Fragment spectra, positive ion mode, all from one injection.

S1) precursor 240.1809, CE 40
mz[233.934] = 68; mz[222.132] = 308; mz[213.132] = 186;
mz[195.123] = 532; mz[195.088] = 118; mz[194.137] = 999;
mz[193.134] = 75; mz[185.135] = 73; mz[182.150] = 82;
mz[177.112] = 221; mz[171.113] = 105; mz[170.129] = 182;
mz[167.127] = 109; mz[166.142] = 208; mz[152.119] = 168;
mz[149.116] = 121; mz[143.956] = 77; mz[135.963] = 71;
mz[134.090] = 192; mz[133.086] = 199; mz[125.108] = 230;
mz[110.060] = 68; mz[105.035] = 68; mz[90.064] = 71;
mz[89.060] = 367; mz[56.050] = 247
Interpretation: Neutral losses: C2H7N to 195.123. Tentative composition C10H26NO5+. This spectrum alone may not be enough to confirm it. The spectrum may be mixed. Observed at 0.3 min.

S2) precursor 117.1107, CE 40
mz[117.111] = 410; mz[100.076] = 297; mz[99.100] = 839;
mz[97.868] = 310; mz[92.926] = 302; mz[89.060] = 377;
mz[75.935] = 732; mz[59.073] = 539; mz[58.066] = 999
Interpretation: Neutral losses: H2O to 99.100. The ion is C6H14NO+. The selected precursor is its M+1 isotope peak. The spectrum may be mixed. Observed at 0.3 min.

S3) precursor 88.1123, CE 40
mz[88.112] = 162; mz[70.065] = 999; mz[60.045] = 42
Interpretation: The ion is C5H14N+. The spectrum may be mixed. Observed at 0.3 min.

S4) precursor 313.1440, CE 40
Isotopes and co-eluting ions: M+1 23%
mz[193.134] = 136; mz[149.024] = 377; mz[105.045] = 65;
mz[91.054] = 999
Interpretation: Small ions: 105.045 C6H5N2+, 91.054 C7H7+. Possible markers: 91.054 (benzyl or tropylium). No formula scored well. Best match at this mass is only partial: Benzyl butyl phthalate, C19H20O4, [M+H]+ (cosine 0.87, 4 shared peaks). Observed at 0.2 min.

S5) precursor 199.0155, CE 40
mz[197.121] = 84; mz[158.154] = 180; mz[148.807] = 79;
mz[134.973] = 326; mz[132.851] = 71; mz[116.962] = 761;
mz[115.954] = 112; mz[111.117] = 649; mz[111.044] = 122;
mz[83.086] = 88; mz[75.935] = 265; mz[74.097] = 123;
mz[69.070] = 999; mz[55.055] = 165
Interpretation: Small ions: 111.044 C6H7O2+, 55.055 C4H7+. No formula scored well. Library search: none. The spectrum may be mixed. Observed at 0.2 min.

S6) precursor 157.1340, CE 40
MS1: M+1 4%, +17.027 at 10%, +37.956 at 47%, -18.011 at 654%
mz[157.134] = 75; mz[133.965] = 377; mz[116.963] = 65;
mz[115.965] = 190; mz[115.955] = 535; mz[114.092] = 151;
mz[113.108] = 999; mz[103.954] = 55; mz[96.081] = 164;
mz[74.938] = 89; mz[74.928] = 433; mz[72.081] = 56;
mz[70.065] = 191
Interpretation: The ion is C8H17N2O+. Another ion of the same compound would help confirm this. Some main peaks are unassigned, so the spectrum may be mixed. Observed at 0.2 min.

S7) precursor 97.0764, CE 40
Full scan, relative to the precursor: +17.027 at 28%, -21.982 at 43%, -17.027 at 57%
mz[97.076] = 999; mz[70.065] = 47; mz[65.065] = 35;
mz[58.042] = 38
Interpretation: Neutral losses: HCN to 70.065. The ion is C5H9N2+. Observed at 0.2 min.

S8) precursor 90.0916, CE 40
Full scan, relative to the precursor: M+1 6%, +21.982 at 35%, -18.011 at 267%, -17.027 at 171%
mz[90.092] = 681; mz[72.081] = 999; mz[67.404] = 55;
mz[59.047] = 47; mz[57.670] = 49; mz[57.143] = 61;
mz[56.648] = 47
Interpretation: Neutral losses: H2O to 72.081. Likely formula C4H11NO ([M+H]+, ion C4H12NO+). A better scan would help confirm this. Observed at 0.3 min.
Ranked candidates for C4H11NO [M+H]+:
- Dimethylethanolamine, CN(C)CCO: 0.37
- 2-(ethylamino)ethanol, CCNCCO: 0.08
- N-methylpropan-1-amine oxide, CCC[NH+](C)[O-]: 0.06
- none of these: 0.49

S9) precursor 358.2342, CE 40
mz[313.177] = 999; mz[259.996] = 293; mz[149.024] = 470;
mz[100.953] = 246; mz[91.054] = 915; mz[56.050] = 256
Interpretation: Neutral losses: C2H7N to 313.177. Small ions: 91.054 C7H7+, 56.050 C3H6N+. Possible markers: 91.054 (benzyl or tropylium). No formula scored well. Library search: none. The spectrum may be mixed. Observed at 0.2 min.

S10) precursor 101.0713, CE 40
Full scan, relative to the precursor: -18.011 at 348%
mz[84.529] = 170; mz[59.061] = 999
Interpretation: Neutral losses: C2H2O to 59.061. Likely formula C4H8N2O ([M+H]+, ion C4H9N2O+). A better scan would help confirm this. Observed at 0.1 min.
Ranked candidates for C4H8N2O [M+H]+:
- N-Nitrosopyrrolidine (NPYR), O=NN1CCCC1: 0.29
- none of these: 0.71

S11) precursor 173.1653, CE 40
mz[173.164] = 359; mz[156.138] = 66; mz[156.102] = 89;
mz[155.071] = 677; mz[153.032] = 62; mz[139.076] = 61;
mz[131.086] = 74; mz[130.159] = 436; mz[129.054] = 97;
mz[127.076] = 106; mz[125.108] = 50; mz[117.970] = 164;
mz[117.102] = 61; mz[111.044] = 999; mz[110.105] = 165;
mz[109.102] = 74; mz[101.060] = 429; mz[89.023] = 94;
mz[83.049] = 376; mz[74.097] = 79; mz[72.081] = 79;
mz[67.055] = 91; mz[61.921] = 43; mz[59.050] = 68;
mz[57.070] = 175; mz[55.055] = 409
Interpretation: Neutral losses: HNCO to 130.159. Likely formula C9H20N2O ([M+H]+, ion C9H21N2O+). The spectrum may be mixed. Observed at 0.2 min.

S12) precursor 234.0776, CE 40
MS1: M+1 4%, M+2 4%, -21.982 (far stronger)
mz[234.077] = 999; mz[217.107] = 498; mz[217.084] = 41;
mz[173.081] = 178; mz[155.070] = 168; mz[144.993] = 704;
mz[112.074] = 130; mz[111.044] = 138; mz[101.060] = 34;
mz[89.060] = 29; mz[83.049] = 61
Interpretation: Fragment formulas: 144.993 C3H6NaO3S+, 111.044 C6H7O2+. Likely formula C7H17NO4S ([M+Na]+, ion C7H17NNaO4S+). Class: Organic sulfonic acids and derivatives. Observed at 0.2 min.
Ranked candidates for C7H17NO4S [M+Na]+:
- C[N+](C)(CCO)CCCS(=O)(=O)[O-]: 0.35
- none of these: 0.65

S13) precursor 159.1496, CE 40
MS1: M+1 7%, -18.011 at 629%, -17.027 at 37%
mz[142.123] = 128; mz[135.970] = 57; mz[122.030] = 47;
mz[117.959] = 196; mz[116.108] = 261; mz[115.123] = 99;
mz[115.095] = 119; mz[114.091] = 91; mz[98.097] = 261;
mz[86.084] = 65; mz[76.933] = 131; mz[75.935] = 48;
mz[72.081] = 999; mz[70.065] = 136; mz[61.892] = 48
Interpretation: Neutral losses: NH3 to 142.123. Likely formula C8H18N2O ([M+H]+, ion C8H19N2O+). Observed at 0.1 min.

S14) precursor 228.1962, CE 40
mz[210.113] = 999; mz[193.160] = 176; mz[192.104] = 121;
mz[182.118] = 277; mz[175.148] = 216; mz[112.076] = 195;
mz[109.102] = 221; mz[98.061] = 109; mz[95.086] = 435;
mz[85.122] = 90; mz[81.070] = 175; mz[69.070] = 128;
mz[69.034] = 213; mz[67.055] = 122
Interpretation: The ion is C13H26NO2+. The spectrum may be mixed. Observed at 0.2 min.
Ranked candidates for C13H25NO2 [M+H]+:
- 13-aminotridec-8-enoic acid, NCCCCC=CCCCCCCC(=O)O: 0.12
- none of these: 0.88

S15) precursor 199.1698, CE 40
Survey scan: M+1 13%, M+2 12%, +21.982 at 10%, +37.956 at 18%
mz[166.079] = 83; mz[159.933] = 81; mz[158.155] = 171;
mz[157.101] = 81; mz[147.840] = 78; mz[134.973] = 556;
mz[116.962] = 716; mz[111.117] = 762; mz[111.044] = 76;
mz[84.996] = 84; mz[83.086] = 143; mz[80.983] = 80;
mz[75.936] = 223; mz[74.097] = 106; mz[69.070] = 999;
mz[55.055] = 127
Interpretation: The ion is C12H23O2+. A better scan would help confirm this. Observed at 0.1 min.
Ranked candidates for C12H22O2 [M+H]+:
- 1-Octen-3-yl butyrate, C=CC(CCCCC)OC(=O)CCC: 0.11
- 2-Octenyl butyrate, CCCCCC=CCOC(=O)CCC: 0.05
- none of these: 0.84

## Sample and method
Instrument: Thermo Q Exactive HF-X Orbitrap
Sample: run type: pooled QC; method: positive ion data-dependent MS/MS; material: Blood (serum); chromatography: HILIC; SeQuant ZIC- pHILIC (150 x 2.1mm,5um)
Dataset: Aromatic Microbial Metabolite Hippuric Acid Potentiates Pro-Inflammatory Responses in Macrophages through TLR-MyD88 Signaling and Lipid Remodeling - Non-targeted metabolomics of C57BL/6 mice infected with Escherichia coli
